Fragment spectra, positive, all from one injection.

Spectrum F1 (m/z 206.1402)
Major: m/z 112.087 [C5H10N3+ loss of C5H6N2] / 122.071 [C6H8N3+ loss of C4H8N2] / 123.092 [C7H11N2+ loss of C3H5N3] / 124.087 [C6H10N3+ loss of C4H6N2] / 148.087 [C8H10N3+ loss of C2H6N2] / 163.098 [C8H11N4+ loss of C2H5N] / 165.113 [C8H13N4+ loss of C2H3N] / 189.114 [C10H13N4+ loss of NH3] / 191.143 / 206.140 [C10H16N5+ precursor]
Assignment: C10H16N5+; most likely C10H15N5 as [M+H]+. No structure assigned. Retention time: 6.9 min.

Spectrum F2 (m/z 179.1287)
Major: m/z 95.061 [C5H7N2+ loss of C4H8N2] / 136.087 [C7H10N3+ loss of C2H5N] / 137.082 [C6H9N4+ loss of C3H6] / 138.103 [C7H12N3+ loss of C2H3N] / 162.102 [C9H12N3+ loss of NH3] / 179.129 [C9H15N4+ precursor]
Minor: m/z 97.076 [C5H9N2+ loss of C4H6N2] / 110.072 [C5H8N3+ loss of C4H7N] / 111.092 [C6H11N2+ loss of C3H4N2] / 137.106
Assignment: The ion is C9H15N4+. A better scan would help confirm this. Retention time: 7.2 min.

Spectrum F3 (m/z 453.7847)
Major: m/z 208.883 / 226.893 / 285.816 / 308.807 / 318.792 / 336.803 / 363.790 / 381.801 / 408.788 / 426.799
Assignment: Reads as inorganic or metal-containing ion. Retention time: 7.3 min.

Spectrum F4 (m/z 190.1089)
Major: m/z 122.071 [C6H8N3+ loss of C3H4N2] / 148.087 [C8H10N3+ loss of CH2N2] / 149.023 / 149.082 [C7H9N4+ loss of C2H3N] / 150.090 [C7H10N4+•] / 173.082 [C9H9N4+ loss of NH3] / 190.109 [C9H12N5+ precursor]
Minor: m/z 108.056 [C5H6N3+ loss of C4H6N2] / 110.072 [C5H8N3+ loss of C4H4N2] / 163.098 [C8H11N4+ loss of HCN]
Assignment: The ion is C9H12N5+. Retention time: 7.0 min.

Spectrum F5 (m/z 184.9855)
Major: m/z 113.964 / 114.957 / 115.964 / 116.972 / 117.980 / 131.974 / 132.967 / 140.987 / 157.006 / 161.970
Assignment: Reads as inorganic or metal-containing ion. Retention time: 7.2 min.

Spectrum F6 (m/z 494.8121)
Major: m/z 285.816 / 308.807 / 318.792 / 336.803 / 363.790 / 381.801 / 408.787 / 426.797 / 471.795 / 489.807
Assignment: Reads as inorganic or metal-containing ion. Retention time: 7.0 min.

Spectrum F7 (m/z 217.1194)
Major: m/z 110.072 [C5H8N3+] / 134.071 [C7H8N3+ loss of C3H5N3] / 135.066 [C6H7N4+ loss of C4H6N2] / 149.082 [C7H9N4+ loss of C3H4N2] / 175.098 [C9H11N4+ loss of CH2N2] / 176.093 [C8H10N5+ loss of C2H3N] / 177.101 [C8H11N5+•] / 217.119 [C10H13N6+ precursor]
Minor: m/z 111.080 / 200.091
Assignment: Ion formula probably C10H13N6+. Retention time: 7.1 min.

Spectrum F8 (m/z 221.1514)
Major: m/z 85.077 [C4H9N2+] / 110.072 [C5H8N3+] / 112.087 [C5H10N3+] / 138.102 [C7H12N3+ loss of C3H5N3] / 179.129 [C9H15N4+ loss of CH2N2] / 221.151 [C10H17N6+ precursor]
Minor: m/z 111.092 [C6H11N2+] / 137.082 [C6H9N4+ loss of C4H8N2] / 180.124 [C8H14N5+ loss of C2H3N] / 204.124 [C10H14N5+ loss of NH3]
Assignment: Ion formula probably C10H17N6+. The call may need more than this one scan. Retention time: 6.9 min.

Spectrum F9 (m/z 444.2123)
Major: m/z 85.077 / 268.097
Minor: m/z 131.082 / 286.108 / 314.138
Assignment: Low-mass fragments fit 131.082 C5H11N2O2+, 85.077 C4H9N2+. No confident formula. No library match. Retention time: 6.9 min.

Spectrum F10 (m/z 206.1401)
Major: m/z 112.087 [C5H10N3+ loss of C5H6N2] / 122.072 [C6H8N3+ loss of C4H8N2] / 123.092 [C7H11N2+ loss of C3H5N3] / 124.087 [C6H10N3+ loss of C4H6N2] / 148.087 [C8H10N3+ loss of C2H6N2] / 163.098 [C8H11N4+ loss of C2H5N] / 165.113 [C8H13N4+ loss of C2H3N] / 189.113 [C10H13N4+ loss of NH3] / 191.143 / 206.140 [C10H16N5+ precursor]
Assignment: Ion formula probably C10H16N5+. Retention time: 6.8 min.

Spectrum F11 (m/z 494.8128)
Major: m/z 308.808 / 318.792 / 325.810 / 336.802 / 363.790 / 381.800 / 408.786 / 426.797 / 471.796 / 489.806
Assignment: Reads as inorganic or metal-containing ion. Retention time: 7.1 min.

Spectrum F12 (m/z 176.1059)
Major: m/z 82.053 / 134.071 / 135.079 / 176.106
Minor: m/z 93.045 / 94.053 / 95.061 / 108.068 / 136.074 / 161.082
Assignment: Low-mass fragments fit 134.071 C7H8N3+. No confident formula. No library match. Retention time: 6.8 min.

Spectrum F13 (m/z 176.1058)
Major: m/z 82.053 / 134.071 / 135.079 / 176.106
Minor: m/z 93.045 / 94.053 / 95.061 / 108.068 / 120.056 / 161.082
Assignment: Low-mass fragments fit 161.082 C8H9N4+, 134.071 C7H8N3+. No confident formula. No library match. Retention time: 7.2 min.

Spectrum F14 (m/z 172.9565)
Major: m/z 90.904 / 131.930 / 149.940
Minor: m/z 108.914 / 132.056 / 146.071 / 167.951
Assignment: Reads as inorganic or metal-containing ion. Retention time: 7.3 min.

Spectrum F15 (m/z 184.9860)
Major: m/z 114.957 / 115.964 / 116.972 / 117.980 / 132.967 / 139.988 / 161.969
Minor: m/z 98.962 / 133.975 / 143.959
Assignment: Reads as inorganic or metal-containing ion. Retention time: 6.9 min.

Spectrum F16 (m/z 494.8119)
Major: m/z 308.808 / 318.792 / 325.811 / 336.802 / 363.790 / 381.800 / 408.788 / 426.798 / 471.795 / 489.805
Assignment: Reads as inorganic or metal-containing ion. Retention time: 7.2 min.

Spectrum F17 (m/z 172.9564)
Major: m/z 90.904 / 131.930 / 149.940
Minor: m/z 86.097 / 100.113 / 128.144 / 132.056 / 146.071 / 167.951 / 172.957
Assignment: Reads as inorganic or metal-containing ion. Retention time: 7.1 min.

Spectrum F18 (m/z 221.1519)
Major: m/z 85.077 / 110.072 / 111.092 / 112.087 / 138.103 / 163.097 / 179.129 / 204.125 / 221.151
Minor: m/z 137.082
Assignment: Neutral losses: NH3 to 204.125. Low-mass fragments fit 138.103 C7H12N3+, 137.082 C6H9N4+, 112.087 C5H10N3+, 110.072 C5H8N3+, 85.077 C4H9N2+. No confident formula. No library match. Retention time: 6.8 min.

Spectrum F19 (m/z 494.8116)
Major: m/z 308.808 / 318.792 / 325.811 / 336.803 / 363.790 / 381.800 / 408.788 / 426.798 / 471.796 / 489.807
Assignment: Reads as inorganic or metal-containing ion. Retention time: 7.3 min.

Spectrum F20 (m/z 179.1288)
Major: m/z 95.061 [C5H7N2+ loss of C4H8N2] / 97.076 [C5H9N2+ loss of C4H6N2] / 111.092 [C6H11N2+ loss of C3H4N2] / 136.087 [C7H10N3+ loss of C2H5N] / 137.082 [C6H9N4+ loss of C3H6] / 138.103 [C7H12N3+ loss of C2H3N] / 162.102 [C9H12N3+ loss of NH3] / 179.129 [C9H15N4+ precursor]
Minor: m/z 110.072 [C5H8N3+ loss of C4H7N] / 137.106
Assignment: Ion formula probably C9H15N4+. A better scan would help confirm this. Retention time: 7.1 min.

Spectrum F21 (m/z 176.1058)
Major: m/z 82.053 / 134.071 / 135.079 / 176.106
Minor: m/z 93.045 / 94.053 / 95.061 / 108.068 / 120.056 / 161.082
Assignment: Low-mass fragments fit 134.071 C7H8N3+. No confident formula. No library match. Retention time: 6.9 min.

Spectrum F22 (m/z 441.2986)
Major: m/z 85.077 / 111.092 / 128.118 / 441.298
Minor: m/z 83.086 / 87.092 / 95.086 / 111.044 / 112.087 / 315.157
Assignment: Ion formula probably C26H42NaO4+. Another ion of the same compound would help confirm this. Retention time: 6.9 min.

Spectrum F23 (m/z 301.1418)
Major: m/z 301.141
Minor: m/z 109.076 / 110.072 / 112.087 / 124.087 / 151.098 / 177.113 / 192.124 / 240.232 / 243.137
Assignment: Low-mass fragments fit 124.087 C6H10N3+, 112.087 C5H10N3+, 110.072 C5H8N3+, 109.076 C6H9N2+. No confident formula. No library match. Retention time: 6.9 min.

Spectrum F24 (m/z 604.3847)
Major: m/z 87.045 [C4H7O2+] / 121.065 [C8H9O+] / 177.127 [C12H17O+ (piece *Cc1cc(C)c(O)c(C(C)(C)C)c1)] / 207.102 [C12H15O3+] / 263.164 [C16H23O3+ (piece *CCOC(=O)CCc1cc(C)c(O)c(C(C)(C)C)c1)]
Minor: m/z 163.075 [C10H11O2+] / 219.138 [C14H19O2+ (piece *C(=O)CCc1cc(C)c(O)c(C(C)(C)C)c1)] / 475.231
Assignment: Likely Cc1cc(CCC(=O)OCCOCCOCCOC(=O)CCc2cc(C)c(O)c(C(C)(C)C)c2)cc(C(C)(C)C)c1O (C34H50O8, [M+NH4]+). Likely class: Benzene and substituted derivatives. Retention time: 7.1 min.
Candidates for C34H50O8 [M+NH4]+, with the chance of each: 0.85 Cc1cc(CCC(=O)OCCOCCOCCOC(=O)CCc2cc(C)c(O)c(C(C)(C)C)c2)cc(C(C)(C)C)c1O; 0.15 none of these

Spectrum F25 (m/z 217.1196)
Major: m/z 110.072 [C5H8N3+] / 133.076 [C8H9N2+ loss of C2H4N4] / 134.071 [C7H8N3+ loss of C3H5N3] / 135.067 [C6H7N4+ loss of C4H6N2] / 158.071 [C9H8N3+ loss of CH5N3] / 175.098 [C9H11N4+ loss of CH2N2] / 176.093 [C8H10N5+ loss of C2H3N] / 177.100 [C8H11N5+•] / 217.120 [C10H13N6+ precursor]
Minor: m/z 149.082 [C7H9N4+ loss of C3H4N2]
Assignment: Ion formula probably C10H13N6+. Retention time: 7.3 min.

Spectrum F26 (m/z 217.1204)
Major: m/z 110.072 [C5H8N3+] / 133.076 [C8H9N2+ loss of C2H4N4] / 134.071 [C7H8N3+ loss of C3H5N3] / 135.067 [C6H7N4+ loss of C4H6N2] / 149.082 [C7H9N4+ loss of C3H4N2] / 158.071 [C9H8N3+ loss of CH5N3] / 175.098 [C9H11N4+ loss of CH2N2] / 176.093 [C8H10N5+ loss of C2H3N] / 177.101 [C8H11N5+•] / 217.120 [C10H13N6+ precursor]
Assignment: Ion formula probably C10H13N6+. Retention time: 6.8 min.

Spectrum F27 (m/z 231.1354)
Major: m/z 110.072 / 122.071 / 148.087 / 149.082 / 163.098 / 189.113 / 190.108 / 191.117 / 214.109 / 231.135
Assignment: Neutral losses: NH3 to 214.109. Low-mass fragments fit 163.098 C8H11N4+, 149.082 C7H9N4+, 122.071 C6H8N3+, 110.072 C5H8N3+. No confident formula. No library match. Retention time: 6.9 min.

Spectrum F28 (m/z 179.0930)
Major: m/z 95.061 [C5H7N2+ loss of C3H4N2O] / 137.082 [C6H9N4+ loss of C2H2O] / 138.103 / 179.093 [C8H11N4O+ precursor]
Minor: m/z 97.076 [C5H9N2+ loss of C3H2N2O] / 110.072 [C5H8N3+ loss of C3H3NO] / 111.092 [C6H11N2+ loss of C2N2O] / 136.087 [C7H10N3+ loss of HNCO] / 137.106 / 162.102
Assignment: C8H11N4O+; most likely C8H10N4O as [M+H]+. No structure assigned. Retention time: 6.9 min.

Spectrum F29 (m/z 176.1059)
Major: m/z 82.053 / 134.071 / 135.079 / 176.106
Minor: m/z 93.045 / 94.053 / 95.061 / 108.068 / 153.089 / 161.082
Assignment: Low-mass fragments fit 134.071 C7H8N3+. No confident formula. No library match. Retention time: 7.1 min.

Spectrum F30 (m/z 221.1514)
Major: m/z 85.077 [C4H9N2+] / 110.072 [C5H8N3+] / 111.092 [C6H11N2+] / 112.087 [C5H10N3+] / 138.103 [C7H12N3+ loss of C3H5N3] / 179.129 [C9H15N4+ loss of CH2N2] / 221.151 [C10H17N6+ precursor]
Minor: m/z 136.087 [C7H10N3+ loss of C3H7N3] / 137.082 [C6H9N4+ loss of C4H8N2] / 204.123
Assignment: Ion formula probably C10H17N6+. The call may need more than this one scan. Retention time: 7.2 min.

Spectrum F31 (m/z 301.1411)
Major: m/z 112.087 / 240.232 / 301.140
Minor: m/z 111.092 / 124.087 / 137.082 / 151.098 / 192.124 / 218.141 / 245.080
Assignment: Neutral losses: C4H8 to 245.080. Low-mass fragments fit 151.098 C7H11N4+, 137.082 C6H9N4+, 124.087 C6H10N3+, 112.087 C5H10N3+, 111.092 C6H11N2+. No confident formula. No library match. Retention time: 6.8 min.

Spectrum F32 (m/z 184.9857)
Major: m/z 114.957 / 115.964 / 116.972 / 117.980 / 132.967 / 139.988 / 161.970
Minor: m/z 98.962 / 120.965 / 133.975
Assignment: Reads as inorganic or metal-containing ion. Retention time: 7.0 min.

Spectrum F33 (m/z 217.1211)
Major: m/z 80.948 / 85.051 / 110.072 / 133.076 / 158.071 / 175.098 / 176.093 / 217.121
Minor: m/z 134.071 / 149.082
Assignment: Low-mass fragments fit 158.071 C9H8N3+, 149.082 C7H9N4+, 134.071 C7H8N3+, 110.072 C5H8N3+. No confident formula. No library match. Retention time: 6.9 min.

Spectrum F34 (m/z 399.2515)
Major: m/z 80.948 / 83.086 [C6H11+] / 98.985 [H4O4P+] / 101.096 [C6H13O+ (piece *CCOCCCC)] / 199.073 [C6H16O5P+] / 213.055 / 296.294 / 299.161
Minor: m/z 96.922 / 129.055 [C6H9O3+]
Assignment: Likely Tri(butoxyethyl)phosphate, CCCCOCCOP(=O)(OCCOCCCC)OCCOCCCC (C18H39O7P, [M+H]+). Likely class: Organic phosphoric acids and derivatives. Retention time: 7.0 min.
Candidates for C18H39O7P [M+H]+, with the chance of each: 0.87 Tri(butoxyethyl)phosphate, CCCCOCCOP(=O)(OCCOCCCC)OCCOCCCC; 0.13 none of these

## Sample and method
Acquired on: Q Exactive
Preparation in this study: PPL solid-phase extracts of seawater, native spray infusion with iron addition, Q Exactive mass spectrometer.
Study design: Functional metabolomics of solid-phase extracted (PPL) dissolved organic matter from California Current Ecosystem seawater. Native spray mass spectrometry with iron addition is used to detect metal-binding compounds such as siderophores.
Sample: run type: pooled QC; method: native spray with iron addition, Q Exactive
Data set: CCE 2017 Functional Metabolomics (Native Spray - Iron Addition)
Keywords: DOM, Ocean, Siderophores
